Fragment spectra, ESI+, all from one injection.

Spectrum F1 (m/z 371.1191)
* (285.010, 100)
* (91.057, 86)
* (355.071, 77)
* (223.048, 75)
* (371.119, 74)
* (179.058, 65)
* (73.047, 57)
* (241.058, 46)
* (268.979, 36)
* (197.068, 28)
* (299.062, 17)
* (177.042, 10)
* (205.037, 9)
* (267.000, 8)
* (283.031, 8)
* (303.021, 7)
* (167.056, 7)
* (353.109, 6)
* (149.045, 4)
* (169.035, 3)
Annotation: Reads as siloxane background ion. (p = 0.95) The spectrum may be mixed. It comes off at 253 s. CE 35.

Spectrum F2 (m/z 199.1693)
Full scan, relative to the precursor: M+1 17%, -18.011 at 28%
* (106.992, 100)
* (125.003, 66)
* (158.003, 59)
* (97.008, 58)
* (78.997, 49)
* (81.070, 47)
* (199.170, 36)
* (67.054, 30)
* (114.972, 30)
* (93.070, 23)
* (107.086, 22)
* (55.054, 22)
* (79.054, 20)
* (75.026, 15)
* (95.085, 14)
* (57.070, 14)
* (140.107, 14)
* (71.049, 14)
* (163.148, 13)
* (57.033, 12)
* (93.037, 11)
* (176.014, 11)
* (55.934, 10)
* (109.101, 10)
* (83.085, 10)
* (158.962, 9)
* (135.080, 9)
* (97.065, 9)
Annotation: Ion C12H23O2+, likely [M+H]+ of C12H22O2; structure open. Some main peaks are unassigned, so the spectrum may be mixed. It comes off at 279 s. CE 35.

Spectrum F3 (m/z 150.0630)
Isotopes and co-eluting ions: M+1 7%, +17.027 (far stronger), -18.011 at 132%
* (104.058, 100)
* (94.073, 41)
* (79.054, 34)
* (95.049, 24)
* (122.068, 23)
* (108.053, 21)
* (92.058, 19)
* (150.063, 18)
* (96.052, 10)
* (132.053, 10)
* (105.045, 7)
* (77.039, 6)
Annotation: Losses from the precursor: CO to 122.068, C2H2O to 108.053, CH2O2 to 104.058. No confident formula. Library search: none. It comes off at 252 s. CE 35.

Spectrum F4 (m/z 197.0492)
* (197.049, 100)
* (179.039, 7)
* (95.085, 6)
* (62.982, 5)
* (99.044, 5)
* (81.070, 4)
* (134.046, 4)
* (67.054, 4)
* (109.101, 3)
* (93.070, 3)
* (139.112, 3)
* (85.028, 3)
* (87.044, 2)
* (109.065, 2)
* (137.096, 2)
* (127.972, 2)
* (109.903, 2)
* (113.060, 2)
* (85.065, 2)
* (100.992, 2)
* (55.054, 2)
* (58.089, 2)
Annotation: Losses from the precursor: H2O to 179.039. Fragments with one fitting formula: 134.046 C5H4N5+, 109.065 C7H9O+, 93.070 C7H9+, 87.044 C4H7O2+, 85.065 C5H9O+, 81.070 C6H9+, 67.054 C5H7+, 55.054 C4H7+. No confident formula. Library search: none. It comes off at 270 s. CE 35.

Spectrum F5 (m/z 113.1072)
* (113.107, 100) C6H13N2+ precursor
* (70.029, 9)
* (96.008, 8)
* (56.049, 6) C3H6N+ loss of C3H7N
* (85.076, 5) C4H9N2+ loss of C2H4
* (69.045, 5) C3H5N2+ loss of C3H8
* (84.081, 4) C5H10N+ loss of CH3N
* (70.065, 3) C4H8N+ loss of C2H5N
* (84.068, 2)
* (58.065, 2) C3H8N+ loss of C3H5N
* (95.024, 2)
* (71.060, 2) C3H7N2+ loss of C3H6
* (68.049, 1) C4H6N+ loss of C2H7N
* (67.054, 1) C5H7+ loss of CH6N2
* (68.013, 1)
* (95.049, 1)
* (85.065, 1)
* (83.060, 1) C4H7N2+ loss of C2H6
* (68.904, 1)
* (90.001, 1)
* (71.049, 1)
* (65.039, 1)
* (86.035, 1)
* (95.085, 1)
* (96.044, 1)
* (96.081, 1) C6H10N+ loss of NH3
* (99.879, 1)
* (57.059, 1)
Annotation: Ion C6H13N2+, likely [M+H]+ of C6H12N2; structure open. (p = 0.82) The spectrum may be mixed. It comes off at 281 s. CE 35.
Structure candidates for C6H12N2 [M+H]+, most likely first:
  24% 1,4-Diazabicyclo[2.2.2]octane, C1CN2CCN1CC2
  76% something else

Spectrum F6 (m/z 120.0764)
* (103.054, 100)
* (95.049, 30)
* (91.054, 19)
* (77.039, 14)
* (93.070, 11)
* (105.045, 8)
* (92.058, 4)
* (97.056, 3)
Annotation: No confident formula. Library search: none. The spectrum may be mixed. It comes off at 253 s. CE 35.

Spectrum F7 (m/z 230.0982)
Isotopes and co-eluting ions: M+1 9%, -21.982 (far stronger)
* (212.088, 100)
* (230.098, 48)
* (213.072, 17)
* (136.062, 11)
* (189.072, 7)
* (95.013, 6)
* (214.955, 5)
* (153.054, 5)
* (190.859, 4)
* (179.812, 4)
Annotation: Losses from the precursor: NH3 to 213.072, H2O to 212.088. No confident formula. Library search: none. It comes off at 275 s. CE 35.

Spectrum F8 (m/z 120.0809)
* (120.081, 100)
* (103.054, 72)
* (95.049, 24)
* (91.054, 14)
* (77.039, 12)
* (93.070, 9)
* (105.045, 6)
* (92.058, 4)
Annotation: Losses from the precursor: NH3 to 103.054, HCN to 93.070. Fragments with one fitting formula: 103.054 C8H7+, 93.070 C7H9+, 91.054 C7H7+, 77.039 C6H5+. No confident formula. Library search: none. It comes off at 252 s. CE 35.

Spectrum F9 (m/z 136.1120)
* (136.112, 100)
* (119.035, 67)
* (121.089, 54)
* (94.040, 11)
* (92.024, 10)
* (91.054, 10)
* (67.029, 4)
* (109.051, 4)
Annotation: Composition C9H14N+; not identified further. The spectrum may be mixed. It comes off at 257 s. CE 35.

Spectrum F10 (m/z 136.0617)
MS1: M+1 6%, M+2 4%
* (136.062, 100) C5H6N5+ precursor
* (121.089, 21)
* (119.035, 20) C5H3N4+ loss of NH3
* (94.040, 4) C4H4N3+ loss of CH2N2
* (91.054, 3)
* (92.024, 3) C4H2N3+ loss of CH4N2
* (109.051, 1) C4H5N4+ loss of HCN
* (67.029, 1) C3H3N2+ loss of C2H3N3
Annotation: Composition C5H6N5+; not identified further. Class: Imidazopyrimidines. (p = 1.00). It comes off at 260 s. CE 35.

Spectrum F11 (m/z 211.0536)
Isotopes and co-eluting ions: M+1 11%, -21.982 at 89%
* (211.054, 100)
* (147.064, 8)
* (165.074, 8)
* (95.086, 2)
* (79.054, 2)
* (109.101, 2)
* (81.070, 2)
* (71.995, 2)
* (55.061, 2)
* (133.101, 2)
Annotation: Reads as siloxane background ion. A better scan would help confirm this. (p = 0.93). It comes off at 253 s. CE 35.

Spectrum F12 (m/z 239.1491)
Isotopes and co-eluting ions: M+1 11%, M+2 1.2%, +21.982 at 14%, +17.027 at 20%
* (89.060, 100) C4H9O2+
* (133.086, 42) C6H13O3+
* (239.149, 6) C10H23O6+ precursor
* (177.112, 4) C8H17O4+ loss of C2H6O2
* (151.097, 3)
Annotation: [M+H]+ of C10H22O6, probably pentaethylene glycol, OCCOCCOCCOCCOCCO. (p = 0.90). It comes off at 265 s. CE 35.
Structure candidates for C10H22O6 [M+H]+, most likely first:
  90% pentaethylene glycol, OCCOCCOCCOCCOCCO
  10% something else

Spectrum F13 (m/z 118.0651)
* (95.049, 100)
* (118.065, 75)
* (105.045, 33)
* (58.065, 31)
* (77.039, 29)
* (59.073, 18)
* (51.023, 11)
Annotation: Fragments with one fitting formula: 77.039 C6H5+, 51.023 C4H3+. No confident formula. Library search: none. It comes off at 252 s. CE 35.

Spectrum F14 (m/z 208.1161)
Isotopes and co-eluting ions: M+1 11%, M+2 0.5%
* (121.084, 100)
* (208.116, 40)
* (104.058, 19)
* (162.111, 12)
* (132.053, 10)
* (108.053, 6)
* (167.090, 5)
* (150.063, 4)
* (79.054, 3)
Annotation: Composition C11H15N2O2+; not identified further. What was isolated is the M+1 isotope of that ion. It comes off at 274 s. CE 35.

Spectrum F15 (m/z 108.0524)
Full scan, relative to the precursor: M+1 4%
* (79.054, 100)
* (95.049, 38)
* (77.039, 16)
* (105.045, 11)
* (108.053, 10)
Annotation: No confident formula. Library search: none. It comes off at 252 s. CE 35.

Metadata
Species: Homo sapiens
Acquired on: Thermo Orbitrap Fusion Lumos Tribrid
Study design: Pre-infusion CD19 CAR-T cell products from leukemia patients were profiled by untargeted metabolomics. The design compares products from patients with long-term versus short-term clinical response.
Method: reversed-phase positive mode
Material: pre-infusion CD19 CAR-T cells
Clinical group: leukemia
This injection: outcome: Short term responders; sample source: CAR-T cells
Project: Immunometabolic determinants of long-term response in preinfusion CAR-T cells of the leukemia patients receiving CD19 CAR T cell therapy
